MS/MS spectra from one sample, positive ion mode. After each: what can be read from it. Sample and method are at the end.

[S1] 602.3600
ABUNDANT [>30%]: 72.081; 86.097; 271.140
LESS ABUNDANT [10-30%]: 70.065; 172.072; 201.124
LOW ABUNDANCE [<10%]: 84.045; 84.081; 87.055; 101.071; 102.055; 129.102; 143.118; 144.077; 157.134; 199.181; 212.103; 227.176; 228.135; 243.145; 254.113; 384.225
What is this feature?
By mass alone: 172.072 C6H10N3O3+, 157.134 C8H17N2O+, 144.077 C5H10N3O2+, 143.118 C7H15N2O+, 102.055 C4H8NO2+, 101.071 C4H9N2O+, 87.055 C3H7N2O+, 86.097 C5H12N+, 84.081 C5H10N+, 84.045 C4H6NO+, 72.081 C4H10N+, 70.065 C4H8N+. Possible markers: 86.097 (leucine or isoleucine immonium), 70.065 (proline immonium). Retention 157 s.

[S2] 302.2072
ABUNDANT [>30%]: 86.097 [C5H12N+]; 143.118 [C7H15N2O+ (loss of C7H13NO3)]
LESS ABUNDANT [10-30%]: 75.056 [C2H7N2O+]; 132.102 [C6H14NO2+ (loss of C8H14N2O2)]; 171.113 [C8H15N2O2+ (loss of C6H13NO2)]
LOW ABUNDANCE [<10%]: 69.070; 70.065; 87.100; 120.081; 129.102; 144.122; 189.123 [C8H17N2O3+ (loss of C6H11NO)]
What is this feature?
[M+H]+ of C14H27N3O4; a weak lead is Gly-Leu-Ile, CCC(C)C(NC(=O)C(CC(C)C)NC(=O)CN)C(=O)O or something close to it. Estimated probability 0.50. Retention 157 s.
Possible structures for C14H27N3O4 [M+H]+ (probability): Gly-Ile-Ile, CCC(C)C(NC(=O)C(NC(=O)CN)C(C)CC)C(=O)O, p=17% | Gly-Leu-Ile, CCC(C)C(NC(=O)C(CC(C)C)NC(=O)CN)C(=O)O, p=5% | Gly-Ile-Leu, CCC(C)C(NC(=O)CN)C(=O)NC(CC(C)C)C(=O)O, p=4% | something else, p=74%

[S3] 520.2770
ABUNDANT [>30%]: 70.065 [C4H8N+]; 86.097 [C5H12N+]; 104.053; 120.081 [C8H10N+]; 203.103 [C8H15N2O4+]
LESS ABUNDANT [10-30%]: 56.050 [C3H6N+]; 72.081 [C4H10N+]; 84.045 [C4H6NO+]; 84.081 [C5H10N+]; 101.071 [C4H9N2O+]; 102.055 [C4H8NO2+]; 110.071 [C5H8N3+]; 129.102 [C6H13N2O+]; 136.076 [C8H10NO+]; 143.118 [C7H15N2O+]; 159.077 [C6H11N2O3+]; 171.113 [C8H15N2O2+]; 173.129 [C8H17N2O2+]; 187.072 [C7H11N2O4+]
LOW ABUNDANCE [<10%]: 132.102 [C6H14NO2+]; 141.066 [C6H9N2O2+]; 167.081 [C8H11N2O2+]
What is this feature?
Likely formula C25H37N5O7 ([M+H]+, ion C25H38N5O7+). Estimated probability 0.75. Retention 157 s.

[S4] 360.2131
ABUNDANT [>30%]: 86.097 [C5H12N+]
LESS ABUNDANT [10-30%]: 201.123 [C9H17N2O3+ (loss of C7H13NO3)]; 229.119 [C10H17N2O4+ (loss of C6H13NO2)]; 247.129 [C10H19N2O5+ (loss of C6H11NO)]
LOW ABUNDANCE [<10%]: 69.070 [C5H9+]; 70.065 [C4H8N+]; 72.081; 84.081; 87.100; 110.071; 120.081; 129.102; 132.102 [C6H14NO2+]; 157.134; 183.113 [C9H15N2O2+ (loss of C7H15NO4)]; 200.139; 212.092
What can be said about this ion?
[M+H]+ of C16H29N3O6; a weak lead is Leu-Asp-Ile, CCC(C)C(NC(=O)C(CC(=O)O)NC(=O)C(N)CC(C)C)C(=O)O or something close to it. Estimated probability 0.51. Retention 158 s.
Possible structures for C16H29N3O6 [M+H]+ (probability): Ile-Asp-Ile, CCC(C)C(N)C(=O)NC(CC(=O)O)C(=O)NC(C(=O)O)C(C)CC, p=13% | Leu-Asp-Ile, CCC(C)C(NC(=O)C(CC(=O)O)NC(=O)C(N)CC(C)C)C(=O)O, p=8% | Ile-Asp-Leu, CCC(C)C(N)C(=O)NC(CC(=O)O)C(=O)NC(CC(C)C)C(=O)O, p=6% | Leu-Asp-Leu, CC(C)CC(N)C(=O)NC(CC(=O)O)C(=O)NC(CC(C)C)C(=O)O, p=6% | something else, p=67%

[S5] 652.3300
ABUNDANT [>30%]: 70.065 [C4H8N+]; 72.081 [C4H10N+]; 84.081 [C5H10N+]; 86.097 [C5H12N+]; 110.071 [C5H8N3+]
LESS ABUNDANT [10-30%]: 74.060 [C3H8NO+]; 84.045 [C4H6NO+]; 101.071 [C4H9N2O+]; 102.055 [C4H8NO2+]; 104.053; 120.081 [C8H10N+]; 129.102 [C6H13N2O+]; 136.076 [C8H10NO+]; 155.093 [C6H11N4O+]; 173.129 [C8H17N2O2+]; 201.123 [C9H17N2O3+]; 215.139 [C10H19N2O3+]; 243.134 [C11H19N2O4+]; 249.098; 256.093 [C10H14N3O5+]; 266.126 [C11H16N5O3+]
LOW ABUNDANCE [<10%]: 87.056 [C3H7N2O+]
Which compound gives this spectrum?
Best ion formula, uncertain: C29H46N7O10+. This ion alone may not settle the call. Estimated probability 0.56. Retention 158 s.

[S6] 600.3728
ABUNDANT [>30%]: 72.081 [C4H10N+]; 86.097 [C5H12N+]
LESS ABUNDANT [10-30%]: 70.065 [C4H8N+]; 84.045 [C4H6NO+]; 101.071 [C4H9N2O+]; 118.086 [C5H12NO2+]; 143.118 [C7H15N2O+]; 171.113 [C8H15N2O2+]; 242.150 [C11H20N3O3+]; 299.171
LOW ABUNDANCE [<10%]: 84.081 [C5H10N+]; 131.118 [C6H15N2O+]; 154.098 [C7H12N3O+]; 155.082 [C7H11N2O2+]; 157.134 [C8H17N2O+]; 182.093 [C8H12N3O2+]; 185.128 [C9H17N2O2+]; 200.103 [C8H14N3O3+]; 239.176 [C13H23N2O2+]; 284.197 [C14H26N3O3+]; 313.187; 317.181 [C13H25N4O5+]
Identity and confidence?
Likely formula C27H49N7O8 ([M+H]+, ion C27H50N7O8+). Estimated probability 0.75. Retention 159 s.

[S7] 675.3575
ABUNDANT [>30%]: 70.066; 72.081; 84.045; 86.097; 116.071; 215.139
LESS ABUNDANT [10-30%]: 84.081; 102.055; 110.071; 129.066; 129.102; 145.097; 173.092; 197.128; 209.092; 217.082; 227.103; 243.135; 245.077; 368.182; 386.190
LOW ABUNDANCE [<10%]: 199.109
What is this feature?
By mass alone: 173.092 C7H13N2O3+, 145.097 C6H13N2O2+, 129.102 C6H13N2O+, 129.066 C5H9N2O2+, 116.071 C5H10NO2+, 110.071 C5H8N3+, 102.055 C4H8NO2+, 86.097 C5H12N+, 84.081 C5H10N+, 84.045 C4H6NO+, 72.081 C4H10N+, 70.066 C4H8N+. Possible markers: 86.097 (leucine or isoleucine immonium), 84.045 (glutamate or glutamine fragment), 70.066 (proline immonium). Retention 159 s.

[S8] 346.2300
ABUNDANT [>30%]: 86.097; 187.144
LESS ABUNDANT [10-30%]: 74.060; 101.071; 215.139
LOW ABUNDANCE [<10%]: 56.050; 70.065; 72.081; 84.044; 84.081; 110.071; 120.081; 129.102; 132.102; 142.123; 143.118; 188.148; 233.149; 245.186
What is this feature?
By mass alone: 142.123 C8H16NO+, 120.081 C8H10N+, 101.071 C4H9N2O+, 86.097 C5H12N+, 74.060 C3H8NO+, 70.065 C4H8N+. Possible markers: 86.097 (leucine or isoleucine immonium). Retention 159 s.

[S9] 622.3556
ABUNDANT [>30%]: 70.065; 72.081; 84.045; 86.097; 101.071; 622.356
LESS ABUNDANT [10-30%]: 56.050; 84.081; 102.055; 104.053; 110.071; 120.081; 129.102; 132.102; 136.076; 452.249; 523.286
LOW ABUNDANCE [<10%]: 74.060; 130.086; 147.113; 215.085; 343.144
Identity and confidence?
By mass alone: 147.113 C6H15N2O2+, 136.076 C8H10NO+, 132.102 C6H14NO2+, 129.102 C6H13N2O+, 120.081 C8H10N+, 110.071 C5H8N3+, 102.055 C4H8NO2+, 101.071 C4H9N2O+, 86.097 C5H12N+, 84.081 C5H10N+, 84.045 C4H6NO+, 74.060 C3H8NO+, 72.081 C4H10N+, 70.065 C4H8N+, 56.050 C3H6N+. Possible markers: 136.076 (tyrosine immonium), 120.081 (phenylalanine immonium), 110.071 (histidine immonium). Formula candidates: C28H52N3O12+, score 0.21. Retention 159 s.

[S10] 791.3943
ABUNDANT [>30%]: 70.065 [C4H8N+]; 136.076 [C8H10NO+]; 183.149 [C10H19N2O+]; 186.124 [C8H16N3O2+]; 211.144 [C11H19N2O2+]
LESS ABUNDANT [10-30%]: 72.081 [C4H10N+]; 86.097 [C5H12N+]; 187.071 [C7H11N2O4+]; 214.119 [C9H16N3O3+]; 265.118 [C13H17N2O4+]; 293.113 [C14H17N2O5+]; 311.171; 368.146; 374.208; 578.284 [C27H40N5O9+]
LOW ABUNDANCE [<10%]: 84.044; 127.086 [C6H11N2O+]; 141.102 [C7H13N2O+]; 169.098 [C8H13N2O2+]; 184.153; 249.160 [C14H21N2O2+]; 503.252
Which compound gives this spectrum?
Likely formula C36H54N8O12 ([M+H]+, ion C36H55N8O12+). Likely class: Polypeptides. Estimated probability 0.81. Retention 161 s.

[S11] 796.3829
ABUNDANT [>30%]: 86.097 [C5H12N+]; 120.081 [C8H10N+]
LESS ABUNDANT [10-30%]: 60.045 [C2H6NO+]; 70.066 [C4H8N+]; 72.081 [C4H10N+]; 110.071 [C5H8N3+]; 136.076 [C8H10NO+]; 145.060 [C5H9N2O3+]; 187.144 [C9H19N2O2+]; 202.082 [C7H12N3O4+]; 207.113 [C11H15N2O2+]; 228.098
LOW ABUNDANCE [<10%]: 84.044 [C4H6NO+]; 84.081 [C5H10N+]; 101.071 [C4H9N2O+]; 129.102 [C6H13N2O+]; 156.077 [C6H10N3O2+]; 159.076 [C6H11N2O3+]; 184.072 [C7H10N3O3+]; 203.139 [C9H19N2O3+]; 270.146; 303.146
Identity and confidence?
Best ion formula, uncertain: C34H54N9O13+. This ion alone may not settle the call. Estimated probability 0.51. Retention 162 s.

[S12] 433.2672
ABUNDANT [>30%]: 86.097 [C5H12N+]
LESS ABUNDANT [10-30%]: 70.065 [C4H8N+]; 72.081 [C4H10N+]; 245.186 [C12H25N2O3+ (loss of C7H12N2O4)]; 284.160 [C13H22N3O4+ (loss of C6H15NO3)]
LOW ABUNDANCE [<10%]: 60.045; 84.045 [C4H6NO+]; 84.081 [C5H10N+]; 110.071 [C5H8N3+]; 116.071 [C5H10NO2+]; 120.081 [C8H10N+]; 129.102 [C6H13N2O+]; 136.076 [C8H10NO+]; 143.082 [C6H11N2O2+]; 161.092 [C6H13N2O3+]; 171.076 [C7H11N2O3+]; 187.144; 188.071 [C11H10NO2+]; 189.087 [C7H13N2O4+]; 201.123 [C9H17N2O3+]; 205.097; 229.118
What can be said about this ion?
Best ion formula, uncertain: C19H37N4O7+. Estimated probability 0.69. Retention 162 s.

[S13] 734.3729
ABUNDANT [>30%]: 70.065 [C4H8N+]; 72.081 [C4H10N+]; 86.097 [C5H12N+]; 136.076 [C8H10NO+]; 183.149 [C10H19N2O+]; 186.124 [C8H16N3O2+]; 211.144 [C11H19N2O2+]
LESS ABUNDANT [10-30%]: 84.045 [C4H6NO+]; 102.055 [C4H8NO2+]; 214.118 [C9H16N3O3+]; 311.124 [C14H19N2O6+]; 521.260 [C25H37N4O8+]
LOW ABUNDANCE [<10%]: 84.081 [C5H10N+]; 101.071 [C4H9N2O+]; 104.053; 120.081 [C8H10N+]; 129.102 [C6H13N2O+]; 141.102 [C7H13N2O+]; 169.097 [C8H13N2O2+]; 187.108 [C8H15N2O3+]; 311.171; 374.208
Identity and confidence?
Likely formula C34H51N7O11 ([M+H]+, ion C34H52N7O11+). Estimated probability 0.80. Retention 162 s.

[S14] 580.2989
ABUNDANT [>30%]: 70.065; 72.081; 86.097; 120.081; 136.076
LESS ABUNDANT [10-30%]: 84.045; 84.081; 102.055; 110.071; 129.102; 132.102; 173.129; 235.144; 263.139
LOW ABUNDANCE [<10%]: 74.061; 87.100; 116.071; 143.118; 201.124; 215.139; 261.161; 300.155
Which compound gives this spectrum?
By mass alone: 173.129 C8H17N2O2+, 143.118 C7H15N2O+, 136.076 C8H10NO+, 132.102 C6H14NO2+, 120.081 C8H10N+, 116.071 C5H10NO2+, 110.071 C5H8N3+, 102.055 C4H8NO2+, 86.097 C5H12N+, 84.081 C5H10N+, 84.045 C4H6NO+, 74.061 C3H8NO+, 72.081 C4H10N+, 70.065 C4H8N+. Possible markers: 136.076 (tyrosine immonium), 120.081 (phenylalanine immonium), 110.071 (histidine immonium). Retention 163 s.

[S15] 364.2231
ABUNDANT [>30%]: 72.081 [C4H10N+]; 171.149 [C9H19N2O+ (loss of C10H11NO3)]
LESS ABUNDANT [10-30%]: 86.097 [C5H12N+]; 120.081 [C8H10N+]; 199.144 [C10H19N2O2+ (loss of C9H11NO2)]
LOW ABUNDANCE [<10%]: 55.055; 70.065 [C4H8N+]; 73.084; 84.081; 110.071; 129.102; 136.076; 166.086 [C9H12NO2+ (loss of C10H18N2O2)]; 172.153; 265.155 [C14H21N2O3+ (loss of C5H9NO)]
Identity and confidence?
[M+H]+ of C19H29N3O4; probably Val-Val-Phe, CC(C)C(N)C(=O)NC(C(=O)NC(Cc1ccccc1)C(=O)O)C(C)C or a near isomer. Likely class: Polypeptides. Estimated probability 0.76. Retention 164 s.
Possible structures for C19H29N3O4 [M+H]+ (probability): Val-Val-Phe, CC(C)C(N)C(=O)NC(C(=O)NC(Cc1ccccc1)C(=O)O)C(C)C, p=76% | something else, p=24%

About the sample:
Species: Mus musculus
MS platform: Q Exactive
Method: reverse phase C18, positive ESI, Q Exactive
Extract: methanol-water (1:1)
Material: colon
Project: ABX 3D Mouse Plates 1-16
